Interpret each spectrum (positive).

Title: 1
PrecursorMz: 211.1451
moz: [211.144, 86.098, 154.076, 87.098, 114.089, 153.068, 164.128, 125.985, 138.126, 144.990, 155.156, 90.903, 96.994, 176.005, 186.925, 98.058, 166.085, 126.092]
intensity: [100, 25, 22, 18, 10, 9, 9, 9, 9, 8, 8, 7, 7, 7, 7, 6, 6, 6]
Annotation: [M+H]+ of C11H18N2O2; a weak lead is Cyclo(proline-leucine), CC(C)CC1NC(=O)C2CCCN2C1=O or something close to it. It comes off at 4.1 min.

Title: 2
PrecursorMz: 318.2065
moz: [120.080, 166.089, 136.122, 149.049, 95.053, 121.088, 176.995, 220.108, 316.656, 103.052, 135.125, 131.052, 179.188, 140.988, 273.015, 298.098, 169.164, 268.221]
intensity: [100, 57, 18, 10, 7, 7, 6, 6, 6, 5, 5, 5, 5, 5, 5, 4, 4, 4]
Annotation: Composition C19H28NO3+; not identified further. A better scan would help confirm this. Estimated probability 0.98. It comes off at 4.1 min.
Peak formulas, by exact mass: 120.080 C8H10N+

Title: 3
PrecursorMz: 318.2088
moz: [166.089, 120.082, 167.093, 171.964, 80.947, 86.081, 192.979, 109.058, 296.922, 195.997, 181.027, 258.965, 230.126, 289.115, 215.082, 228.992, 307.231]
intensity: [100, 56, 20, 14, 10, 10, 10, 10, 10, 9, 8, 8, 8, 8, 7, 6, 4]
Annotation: Composition C19H28NO3+; not identified further. Some main peaks are unassigned, so the spectrum may be mixed. It comes off at 4.1 min.

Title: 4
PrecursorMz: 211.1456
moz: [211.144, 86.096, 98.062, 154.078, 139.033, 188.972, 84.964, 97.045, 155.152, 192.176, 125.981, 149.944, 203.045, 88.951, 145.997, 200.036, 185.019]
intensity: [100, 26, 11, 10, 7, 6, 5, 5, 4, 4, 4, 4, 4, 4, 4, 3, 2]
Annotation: Composition C11H19N2O2+; not identified further. A better scan would help confirm this. It comes off at 4.1 min.

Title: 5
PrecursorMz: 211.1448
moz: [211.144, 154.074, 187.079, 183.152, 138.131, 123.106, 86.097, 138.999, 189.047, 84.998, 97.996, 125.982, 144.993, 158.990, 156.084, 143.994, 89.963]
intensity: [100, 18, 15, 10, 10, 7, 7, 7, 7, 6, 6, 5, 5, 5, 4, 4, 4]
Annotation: [M+H]+ of C11H18N2O2; a weak lead is Cyclo(proline-leucine), CC(C)CC1NC(=O)C2CCCN2C1=O or something close to it. It comes off at 4.2 min.

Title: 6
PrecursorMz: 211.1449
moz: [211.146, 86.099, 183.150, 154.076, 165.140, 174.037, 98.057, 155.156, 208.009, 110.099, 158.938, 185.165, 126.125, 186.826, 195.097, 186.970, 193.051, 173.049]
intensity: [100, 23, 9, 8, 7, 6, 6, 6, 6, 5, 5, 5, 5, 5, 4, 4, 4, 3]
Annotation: Ion C11H19N2O2+, likely [M+H]+ of C11H18N2O2; structure open. It comes off at 4.2 min.

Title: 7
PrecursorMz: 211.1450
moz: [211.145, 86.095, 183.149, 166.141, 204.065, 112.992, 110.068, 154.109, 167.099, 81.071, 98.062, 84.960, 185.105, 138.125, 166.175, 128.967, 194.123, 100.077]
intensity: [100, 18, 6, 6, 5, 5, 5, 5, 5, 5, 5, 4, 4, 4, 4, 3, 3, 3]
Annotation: Ion C11H19N2O2+, likely [M+H]+ of C11H18N2O2; structure open. It comes off at 4.2 min.

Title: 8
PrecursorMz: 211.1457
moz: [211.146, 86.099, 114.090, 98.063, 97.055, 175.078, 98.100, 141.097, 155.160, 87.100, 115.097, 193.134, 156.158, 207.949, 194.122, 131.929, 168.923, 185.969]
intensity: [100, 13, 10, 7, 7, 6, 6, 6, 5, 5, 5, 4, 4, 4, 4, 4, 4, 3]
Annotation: Composition C11H19N2O2+; not identified further. A better scan would help confirm this. It comes off at 4.3 min.

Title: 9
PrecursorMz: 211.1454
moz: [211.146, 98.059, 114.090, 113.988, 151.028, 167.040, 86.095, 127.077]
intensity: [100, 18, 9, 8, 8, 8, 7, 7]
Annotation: Ion C11H19N2O2+, likely [M+H]+ of C11H18N2O2; structure open. It comes off at 4.3 min.

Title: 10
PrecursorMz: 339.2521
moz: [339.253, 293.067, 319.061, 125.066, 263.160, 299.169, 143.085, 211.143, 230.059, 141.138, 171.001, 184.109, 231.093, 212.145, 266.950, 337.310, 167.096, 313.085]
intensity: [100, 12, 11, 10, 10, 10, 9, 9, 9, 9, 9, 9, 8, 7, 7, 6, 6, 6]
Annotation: Tentative composition C18H36NaO4+. This ion alone may not settle the call. It comes off at 4.4 min.

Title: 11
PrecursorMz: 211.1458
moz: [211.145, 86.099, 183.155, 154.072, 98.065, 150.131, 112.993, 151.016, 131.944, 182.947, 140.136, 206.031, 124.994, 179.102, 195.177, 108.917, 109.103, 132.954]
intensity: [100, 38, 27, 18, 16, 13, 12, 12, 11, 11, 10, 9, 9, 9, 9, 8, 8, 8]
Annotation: Composition C11H19N2O2+; not identified further. A better scan would help confirm this. Some main peaks are unassigned, so the spectrum may be mixed. It comes off at 4.4 min.

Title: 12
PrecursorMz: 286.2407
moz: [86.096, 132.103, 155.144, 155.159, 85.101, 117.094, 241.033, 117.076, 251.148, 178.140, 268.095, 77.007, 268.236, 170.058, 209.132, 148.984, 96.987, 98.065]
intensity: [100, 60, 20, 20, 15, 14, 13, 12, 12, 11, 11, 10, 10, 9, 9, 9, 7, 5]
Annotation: Small ions: 86.096 C5H12N+, 85.101 C6H13+. No formula scored well. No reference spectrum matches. It comes off at 4.4 min.

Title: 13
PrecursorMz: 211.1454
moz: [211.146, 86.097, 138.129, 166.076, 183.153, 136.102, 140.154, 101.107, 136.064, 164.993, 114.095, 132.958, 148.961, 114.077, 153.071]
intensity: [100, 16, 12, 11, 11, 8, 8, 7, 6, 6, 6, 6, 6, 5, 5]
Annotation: [M+H]+ of C11H18N2O2; a weak lead is Cyclo(proline-leucine), CC(C)CC1NC(=O)C2CCCN2C1=O or something close to it. It comes off at 4.4 min.

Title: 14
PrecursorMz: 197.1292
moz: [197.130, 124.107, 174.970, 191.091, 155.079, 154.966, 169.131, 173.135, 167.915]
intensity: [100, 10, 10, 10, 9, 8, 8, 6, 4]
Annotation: Tentative composition C10H17N2O2+. It comes off at 4.4 min.

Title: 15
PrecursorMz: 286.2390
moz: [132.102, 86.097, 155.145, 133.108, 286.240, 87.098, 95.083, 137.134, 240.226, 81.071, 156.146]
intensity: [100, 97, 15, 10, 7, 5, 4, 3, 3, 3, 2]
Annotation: Ion C16H32NO3+, likely [M+H]+ of C16H31NO3; structure open. Likely class: Carboxylic acids and derivatives. A better scan would help confirm this. Estimated probability 0.90. It comes off at 4.5 min.
Peak formulas, by exact mass: 86.097 C5H12N+; 132.102 C6H14NO2+; 286.240 C16H32NO3+ (precursor)
Chance of each structure for C16H31NO3 [M+H]+: 0.19 2-(decanoylamino)hexanoic acid, CCCCCCCCCC(=O)NC(CCCC)C(=O)O; 0.19 Leu-C10:0, CCCCCCCCCC(=O)NC(CC(C)C)C(=O)O; 0.62 none of these

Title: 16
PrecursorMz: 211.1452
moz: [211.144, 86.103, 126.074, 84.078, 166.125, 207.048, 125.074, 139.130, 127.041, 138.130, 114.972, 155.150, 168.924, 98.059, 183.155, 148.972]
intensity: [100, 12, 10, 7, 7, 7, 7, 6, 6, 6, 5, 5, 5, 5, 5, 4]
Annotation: Ion C11H19N2O2+, likely [M+H]+ of C11H18N2O2; structure open. It comes off at 4.5 min.

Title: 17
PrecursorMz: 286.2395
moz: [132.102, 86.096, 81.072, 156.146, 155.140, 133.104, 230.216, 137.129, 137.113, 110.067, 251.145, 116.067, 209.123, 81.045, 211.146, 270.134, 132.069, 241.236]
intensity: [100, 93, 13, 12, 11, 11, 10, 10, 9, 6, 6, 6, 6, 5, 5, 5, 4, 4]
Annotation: Ion C16H32NO3+, likely [M+H]+ of C16H31NO3; structure open. Likely class: Carboxylic acids and derivatives. A better scan would help confirm this. Estimated probability 0.90. It comes off at 4.5 min.
Peak formulas, by exact mass: 86.096 C5H12N+; 132.102 C6H14NO2+
Chance of each structure for C16H31NO3 [M+H]+: 0.19 2-(decanoylamino)hexanoic acid, CCCCCCCCCC(=O)NC(CCCC)C(=O)O; 0.19 Leu-C10:0, CCCCCCCCCC(=O)NC(CC(C)C)C(=O)O; 0.62 none of these

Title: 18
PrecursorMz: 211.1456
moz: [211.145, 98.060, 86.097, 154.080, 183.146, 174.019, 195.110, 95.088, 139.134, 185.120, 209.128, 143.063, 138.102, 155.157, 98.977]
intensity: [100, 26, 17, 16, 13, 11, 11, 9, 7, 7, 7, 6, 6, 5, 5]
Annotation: Ion C11H19N2O2+, likely [M+H]+ of C11H18N2O2; structure open. It comes off at 4.5 min.

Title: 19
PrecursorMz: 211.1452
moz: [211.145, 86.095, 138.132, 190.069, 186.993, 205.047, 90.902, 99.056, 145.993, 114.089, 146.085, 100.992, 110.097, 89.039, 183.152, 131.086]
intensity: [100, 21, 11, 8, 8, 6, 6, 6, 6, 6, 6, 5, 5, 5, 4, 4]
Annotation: Tentative composition C11H19N2O2+. It comes off at 4.5 min.

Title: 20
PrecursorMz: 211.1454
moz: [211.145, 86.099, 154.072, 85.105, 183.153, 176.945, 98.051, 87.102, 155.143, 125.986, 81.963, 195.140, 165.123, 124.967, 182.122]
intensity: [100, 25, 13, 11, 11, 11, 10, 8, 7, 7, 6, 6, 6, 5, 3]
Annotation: Composition C11H19N2O2+; not identified further. A better scan would help confirm this. It comes off at 4.6 min.

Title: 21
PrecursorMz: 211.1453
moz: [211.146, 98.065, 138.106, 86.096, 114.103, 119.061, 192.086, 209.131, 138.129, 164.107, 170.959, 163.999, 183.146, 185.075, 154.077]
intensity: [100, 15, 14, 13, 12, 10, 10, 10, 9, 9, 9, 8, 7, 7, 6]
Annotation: Composition C11H19N2O2+; not identified further. It comes off at 4.6 min.

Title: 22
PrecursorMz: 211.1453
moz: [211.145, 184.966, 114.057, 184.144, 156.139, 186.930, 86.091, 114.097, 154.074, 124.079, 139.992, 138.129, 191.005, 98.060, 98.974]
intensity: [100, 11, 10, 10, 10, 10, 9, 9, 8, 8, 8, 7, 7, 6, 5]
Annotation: Ion C11H19N2O2+, likely [M+H]+ of C11H18N2O2; structure open. It comes off at 4.6 min.

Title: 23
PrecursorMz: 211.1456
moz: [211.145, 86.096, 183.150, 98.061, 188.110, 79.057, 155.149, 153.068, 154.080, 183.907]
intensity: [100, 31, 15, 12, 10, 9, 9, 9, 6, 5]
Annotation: Ion C11H19N2O2+, likely [M+H]+ of C11H18N2O2; structure open. Likely class: Carboxylic acids and derivatives. Estimated probability 0.74. It comes off at 4.7 min.
Peak formulas, by exact mass: 86.096 C5H12N+; 98.061 C5H8NO+; 153.068 C7H9N2O2+ loss of C4H10; 183.150 C10H19N2O+ loss of CO; 211.145 C11H19N2O2+ (precursor)
Chance of each structure for C11H18N2O2 [M+H]+: 0.35 Cyclo(proline-leucine), CC(C)CC1NC(=O)C2CCCN2C1=O; 0.04 CCCCC1NC(=O)C2CCCN2C1=O; 0.61 none of these

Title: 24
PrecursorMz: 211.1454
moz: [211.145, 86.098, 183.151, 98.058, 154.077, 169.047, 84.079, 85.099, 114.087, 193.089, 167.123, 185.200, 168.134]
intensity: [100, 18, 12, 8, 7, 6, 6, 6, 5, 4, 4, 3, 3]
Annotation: Tentative composition C11H19N2O2+. It comes off at 4.7 min.

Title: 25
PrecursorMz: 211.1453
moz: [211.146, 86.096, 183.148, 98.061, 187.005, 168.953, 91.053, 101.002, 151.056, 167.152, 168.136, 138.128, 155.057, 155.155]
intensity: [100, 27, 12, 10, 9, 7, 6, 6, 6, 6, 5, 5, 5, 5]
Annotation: Composition C11H19N2O2+; not identified further. It comes off at 4.7 min.

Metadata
Species named by the depositors: Homo sapiens
Mass spectrometer: maXis
Material: culture supernatant
Extract: SPE, 100% methanol elution
Method: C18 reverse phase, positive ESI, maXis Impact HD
Setting: anaerobic
Strain: Clostridium hathewayi WAL-18680
Medium: tryptic soy broth
Data set: HMP cultures full set
